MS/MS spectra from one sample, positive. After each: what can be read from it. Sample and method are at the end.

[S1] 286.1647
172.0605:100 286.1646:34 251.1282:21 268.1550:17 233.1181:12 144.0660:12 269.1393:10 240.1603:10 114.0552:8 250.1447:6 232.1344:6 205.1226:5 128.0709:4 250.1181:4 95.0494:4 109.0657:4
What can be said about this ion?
Ion formula probably C14H24NO5+. This ion alone may not settle the call. Retention 2.3 min.
Peaks: 172.0605 = C7H10NO4+ (C7H14O lost); 205.1226 = C13H17O2+ (CH7NO3 lost); 232.1344 = C14H18NO2+ (3 H2O lost); 233.1181 = C14H17O3+ (2 H2O + NH3 lost); 240.1603 = C13H22NO3+ (CH2O2 lost); 250.1447 = C14H20NO3+ (2 H2O lost); 251.1282 = C14H19O4+ (H2O + NH3 lost); 268.1550 = C14H22NO4+ (H2O lost); 269.1393 = C14H21O5+ (NH3 lost); 286.1646 = C14H24NO5+ precursor

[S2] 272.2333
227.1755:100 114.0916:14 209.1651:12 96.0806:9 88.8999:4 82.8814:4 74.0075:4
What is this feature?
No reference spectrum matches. Formula candidates: C14H30N3O2+, score 0.77. The first would be C14H29N3O2 as [M+H]+. Under C14H30N3O2+: assigned ions: 227.1755 C12H23N2O2+, 209.1651 C12H21N2O+, 114.0916 C6H12NO+, 96.0806 C6H10N+. Losses from the precursor: C2H7N to 227.1755. Retention 0.9 min.

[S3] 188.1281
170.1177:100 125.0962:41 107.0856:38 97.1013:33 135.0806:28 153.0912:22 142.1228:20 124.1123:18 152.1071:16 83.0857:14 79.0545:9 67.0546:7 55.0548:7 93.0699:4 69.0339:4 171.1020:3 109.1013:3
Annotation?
Tentatively 9-amino-9-oxononanoic acid, NC(=O)CCCCCCCC(=O)O (C9H17NO3, [M+H]+). Retention 2.4 min.
Peaks: 55.0548 = C4H7+ (C5H11NO3 lost); 67.0546 = C5H7+ (C4H11NO3 lost); 69.0339 = C4H5O+ (C5H13NO2 lost); 79.0545 = C6H7+ (C3H11NO3 lost); 83.0857 = C6H11+ (C3H7NO3 lost); 93.0699 = C7H9+ (C2H9NO3 lost); 97.1013 = C7H13+ (C2H5NO3 lost); 107.0856 = C8H11+ (CH7NO3 lost); 124.1123 = C8H14N+ (CH2O2 + H2O lost); 125.0962 = C8H13O+ (CH5NO2 lost); 135.0806 = C9H11O+ (2 H2O + NH3 lost); 142.1228 = C8H16NO+ (CH2O2 lost); 152.1071 = C9H14NO+ (2 H2O lost); 153.0912 = C9H13O2+ (H2O + NH3 lost); 170.1177 = C9H16NO2+ (H2O lost)
Candidates for C9H17NO3 [M+H]+, with the chance of each: 9-amino-9-oxononanoic acid, NC(=O)CCCCCCCC(=O)O (53%); 8-amino-7-oxononanoic acid, CC(N)C(=O)CCCCCC(=O)O (7%); 8-amino-2-methyl-8-oxooctanoic acid, CC(CCCCCC(N)=O)C(=O)O (5%); something else (35%)

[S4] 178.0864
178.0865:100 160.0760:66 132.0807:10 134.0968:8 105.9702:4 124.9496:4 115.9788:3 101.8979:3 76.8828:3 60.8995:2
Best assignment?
Likely formula C10H11NO2 ([M+H]+, ion C10H12NO2+). Retention 1.6 min.
Peaks: 132.0807 = C9H10N+ (CH2O2 lost); 134.0968 = C9H12N+ (CO2 lost); 160.0760 = C10H10NO+ (H2O lost); 178.0865 = C10H12NO2+ precursor
Candidates for C10H11NO2 [M+H]+, with the chance of each: CN1CC23CC1C=CC2=CC(=O)O3 (6%); 3-(methylaminomethyl)-3H-2-benzofuran-1-one, CNCC1OC(=O)c2ccccc21 (6%); something else (88%)

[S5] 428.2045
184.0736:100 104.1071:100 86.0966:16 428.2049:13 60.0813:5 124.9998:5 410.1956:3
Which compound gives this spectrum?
Probably LPC 9:1;O2, C17H34NO9P, as [M+H]+. Retention 2.5 min.
Peaks: 60.0813 = C3H10N+; 86.0966 = C5H12N+; 104.1071 = C5H14NO+; 124.9998 = C2H6O4P+; 184.0736 = C5H15NO4P+; 428.2049 = C17H35NO9P+ precursor

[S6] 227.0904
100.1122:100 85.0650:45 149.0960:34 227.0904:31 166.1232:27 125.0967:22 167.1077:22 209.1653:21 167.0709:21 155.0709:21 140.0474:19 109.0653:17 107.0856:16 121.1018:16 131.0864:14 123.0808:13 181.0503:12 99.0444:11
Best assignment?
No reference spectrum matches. Formula: undetermined. By mass alone: 167.0709 C9H11O3+, 155.0709 C8H11O3+, 149.0960 C10H13O+, 123.0808 C8H11O+, 121.1018 C9H13+, 109.0653 C7H9O+, 107.0856 C8H11+, 99.0444 C5H7O2+, 85.0650 C5H9O+. Retention 1.3 min.

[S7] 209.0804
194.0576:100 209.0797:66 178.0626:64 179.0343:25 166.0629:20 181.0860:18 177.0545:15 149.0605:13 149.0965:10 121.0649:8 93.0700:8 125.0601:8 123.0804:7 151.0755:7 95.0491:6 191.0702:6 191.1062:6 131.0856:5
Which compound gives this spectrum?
Likely formula C11H14O5 ([M+H-H2O]+, ion C11H13O4+). A better scan would help confirm this. Retention 2.0 min.
Peaks: 93.0700 = C7H9+ (C4H4O4 lost); 95.0491 = C6H7O+ (C5H6O3 lost); 121.0649 = C8H9O+ (C3H4O3 lost); 123.0804 = C8H11O+ (C3H2O3 lost); 125.0601 = C7H9O2+ (C4H4O2 lost); 131.0856 = C10H11+ (CH2O4 lost); 149.0605 = C9H9O2+ (C2H4O2 lost); 151.0755 = C9H11O2+ (C2H2O2 lost); 166.0629 = C9H10O3+•; 177.0545 = C10H9O3+ (CH4O lost); 178.0626 = C10H10O3+•; 179.0343 = C9H7O4+ (C2H6 lost); 181.0860 = C10H13O3+ (CO lost); 191.0702 = C11H11O3+ (H2O lost); 194.0576 = C10H10O4+•; 209.0797 = C11H13O4+ precursor
Candidates, with the chance of each: 4,5,6-trimethoxy-2,3-dihydro-1-benzofuran-3-ol, COc1cc2c(c(OC)c1OC)C(O)CO2 as [M+H-H2O]+ (7%); 4,6,7-trimethoxy-1-benzofuran, COc1cc(OC)c2ccoc2c1OC as [M+H]+ (3%); something else (90%)

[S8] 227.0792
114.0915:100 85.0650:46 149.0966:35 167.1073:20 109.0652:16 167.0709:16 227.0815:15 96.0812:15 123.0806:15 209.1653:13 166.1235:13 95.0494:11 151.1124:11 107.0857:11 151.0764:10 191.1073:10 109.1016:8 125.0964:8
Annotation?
Composition C11H12N2NaO2+; not identified further. This ion alone may not settle the call. Retention 1.0 min.

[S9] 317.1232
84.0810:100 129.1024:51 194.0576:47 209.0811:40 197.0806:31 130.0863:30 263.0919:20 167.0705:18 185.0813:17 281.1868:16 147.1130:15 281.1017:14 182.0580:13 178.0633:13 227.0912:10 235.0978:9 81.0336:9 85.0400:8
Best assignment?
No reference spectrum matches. Formula: undetermined. Losses from the precursor: 2 H2O to 281.1017, 3 H2O to 263.0919, C5H8O4 to 185.0813. By mass alone: 167.0705 C9H11O3+, 147.1130 C6H15N2O2+, 130.0863 C6H12NO2+, 129.1024 C6H13N2O+, 85.0400 C3H5N2O+, 84.0810 C5H10N+, 81.0336 C5H5O+. Commonly read as 84.0810 (lysine or pipecolate immonium), though other structures fit. Retention 2.2 min.

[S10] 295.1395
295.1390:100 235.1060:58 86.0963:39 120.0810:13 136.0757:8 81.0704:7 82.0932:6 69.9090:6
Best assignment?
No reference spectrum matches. Formula: undetermined. By mass alone: 136.0757 C8H10NO+, 120.0810 C8H10N+, 86.0963 C5H12N+, 81.0704 C6H9+. Commonly read as 120.0810 (phenylalanine immonium), 86.0963 (leucine or isoleucine immonium), though other structures fit. Retention 1.1 min.

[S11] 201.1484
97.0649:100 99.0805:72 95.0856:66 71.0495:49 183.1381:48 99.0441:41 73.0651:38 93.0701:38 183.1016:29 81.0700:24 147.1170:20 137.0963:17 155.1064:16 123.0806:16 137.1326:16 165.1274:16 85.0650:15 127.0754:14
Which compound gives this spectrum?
Likely formula C11H20O3 ([M+H]+, ion C11H21O3+). Retention 2.1 min.
Peaks: 71.0495 = C4H7O+ (C7H14O2 lost); 73.0651 = C4H9O+ (C7H12O2 lost); 81.0700 = C6H9+ (C5H12O3 lost); 85.0650 = C5H9O+ (C6H12O2 lost); 93.0701 = C7H9+ (C4H12O3 lost); 95.0856 = C7H11+ (C4H10O3 lost); 97.0649 = C6H9O+ (C5H12O2 lost); 99.0441 = C5H7O2+ (C6H14O lost); 99.0805 = C6H11O+ (C5H10O2 lost); 123.0806 = C8H11O+ (C3H10O2 lost); 127.0754 = C7H11O2+ (C4H10O lost); 137.0963 = C9H13O+ (C2H8O2 lost); 137.1326 = C10H17+ (CH2O2 + H2O lost); 147.1170 = C11H15+ (3 H2O lost); 155.1064 = C9H15O2+ (C2H6O lost); 165.1274 = C11H17O+ (2 H2O lost); 183.1381 = C11H19O2+ (H2O lost)

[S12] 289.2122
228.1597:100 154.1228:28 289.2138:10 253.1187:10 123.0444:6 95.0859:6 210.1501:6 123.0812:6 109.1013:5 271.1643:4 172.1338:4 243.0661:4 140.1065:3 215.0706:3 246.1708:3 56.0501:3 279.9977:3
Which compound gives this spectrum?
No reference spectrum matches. Formula candidates: C14H29N2O4+, score 0.54. The first would be C14H28N2O4 as [M+H]+. Under C14H29N2O4+: fragments: 228.1597 C12H22NO3+, 172.1338 C9H18NO2+, 154.1228 C9H16NO+, 123.0812 C8H11O+, 123.0444 C7H7O2+, 109.1013 C8H13+, 95.0859 C7H11+. Retention 2.3 min.

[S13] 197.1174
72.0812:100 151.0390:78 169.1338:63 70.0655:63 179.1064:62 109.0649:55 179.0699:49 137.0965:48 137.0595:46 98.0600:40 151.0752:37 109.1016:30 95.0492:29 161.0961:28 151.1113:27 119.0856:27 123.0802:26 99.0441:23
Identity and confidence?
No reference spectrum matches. Formula: undetermined. Losses from the precursor: H2O to 179.1064, 2 H2O to 161.0961, C2H6O to 151.0752, C2H4O2 to 137.0965. By mass alone: 137.0965 C9H13O+, 123.0802 C8H11O+, 119.0856 C9H11+, 109.1016 C8H13+, 109.0649 C7H9O+, 99.0441 C5H7O2+, 95.0492 C6H7O+, 72.0812 C4H10N+. Retention 1.5 min.

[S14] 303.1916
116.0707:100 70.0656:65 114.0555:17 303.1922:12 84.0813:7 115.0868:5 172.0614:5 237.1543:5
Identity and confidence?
Ion formula probably C14H27N2O5+. Retention 1.0 min.
Peaks: 70.0656 = C4H8N+; 84.0813 = C5H10N+; 114.0555 = C5H8NO2+ (C9H19NO3 lost); 115.0868 = C5H11N2O+ (C9H16O4 lost); 116.0707 = C5H10NO2+ (C9H17NO3 lost); 172.0614 = C7H10NO4+ (C7H17NO lost); 303.1922 = C14H27N2O5+ precursor
Candidates for C14H26N2O5 [M+H]+, with the chance of each: 9-[[(1S)-4-amino-1-carboxybutyl]amino]-9-oxononanoic acid, NCCCC(NC(=O)CCCCCCCC(=O)O)C(=O)O (40%); something else (60%)

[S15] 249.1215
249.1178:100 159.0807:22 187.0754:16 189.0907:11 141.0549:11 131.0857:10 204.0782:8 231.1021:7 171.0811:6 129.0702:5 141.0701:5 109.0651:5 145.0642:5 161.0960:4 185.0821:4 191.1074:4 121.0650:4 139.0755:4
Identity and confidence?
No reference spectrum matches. Formula: undetermined. By mass alone: 161.0960 C11H13O+, 141.0549 C7H9O3+, 139.0755 C8H11O2+, 121.0650 C8H9O+, 109.0651 C7H9O+. Retention 2.4 min.

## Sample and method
Species: Homo sapiens
Acquired on: Q Exactive
Study design: Skin swabs from palms, back of hand and forehead were compared between people working in a pharmacy and people in a controlled environment. The study looks at possible drug contamination on skin.
Material: skin swab
Data set: Pharm vs Control Skin study
MassIVE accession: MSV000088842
